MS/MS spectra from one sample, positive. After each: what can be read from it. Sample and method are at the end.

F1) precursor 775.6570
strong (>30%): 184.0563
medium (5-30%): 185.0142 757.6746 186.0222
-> Ion formula probably C44H90N2O6P+. The selected precursor is its M+2 isotope peak. Retention time: 22.5 min.

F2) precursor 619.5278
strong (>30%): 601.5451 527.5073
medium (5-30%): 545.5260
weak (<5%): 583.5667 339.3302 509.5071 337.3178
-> Likely inorganic or metal-containing ion. Retention time: 22.3 min.

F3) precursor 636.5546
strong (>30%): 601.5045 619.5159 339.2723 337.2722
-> Ion formula probably C39H74NO5+. This scan alone may not settle the call. Retention time: 22.4 min.

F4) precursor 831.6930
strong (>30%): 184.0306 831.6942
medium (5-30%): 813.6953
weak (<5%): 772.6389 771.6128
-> C47H96N2O7P+; most likely C47H95N2O7P as [M+H]+. No structure assigned. This scan alone may not settle the call. Retention time: 22.4 min.

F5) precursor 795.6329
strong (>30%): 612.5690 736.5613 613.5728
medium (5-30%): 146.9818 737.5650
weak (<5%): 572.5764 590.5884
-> C44H89N2NaO6P+; most likely C44H89N2O6P as [M+Na]+. No structure assigned. Retention time: 22.5 min.
Peak assignments: 146.9818: C2H5NaO4P+; 736.5613: C41H80NNaO6P+ (loss of C3H9N)

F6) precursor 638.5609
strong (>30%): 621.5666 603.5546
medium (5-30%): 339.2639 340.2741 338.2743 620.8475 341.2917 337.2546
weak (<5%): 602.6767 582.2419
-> Ion formula probably C39H74NO5+. The selected precursor is its M+2 isotope peak. Retention time: 22.3 min.

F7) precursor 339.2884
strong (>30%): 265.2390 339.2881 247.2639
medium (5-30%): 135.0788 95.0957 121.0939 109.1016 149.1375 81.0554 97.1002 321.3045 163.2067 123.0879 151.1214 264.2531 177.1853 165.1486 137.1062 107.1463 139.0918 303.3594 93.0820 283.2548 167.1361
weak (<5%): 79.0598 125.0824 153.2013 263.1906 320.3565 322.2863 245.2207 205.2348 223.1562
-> The ion is C21H39O3+. This scan alone may not settle the call. Much of the strong signal is not assigned to this ion. Retention time: 22.4 min.

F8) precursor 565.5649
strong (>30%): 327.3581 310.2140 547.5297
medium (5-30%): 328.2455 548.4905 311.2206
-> The ion is C36H73N2O2+. This scan alone may not settle the call. Retention time: 22.6 min.

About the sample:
Source: Homo sapiens
Preparation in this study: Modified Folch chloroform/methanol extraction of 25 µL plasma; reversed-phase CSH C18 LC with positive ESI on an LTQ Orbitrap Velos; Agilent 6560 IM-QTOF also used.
Run details: extract: modified Folch chloroform/methanol; material: plasma; method: LC-MS positive mode, Orbitrap Velos, CSH column
Project: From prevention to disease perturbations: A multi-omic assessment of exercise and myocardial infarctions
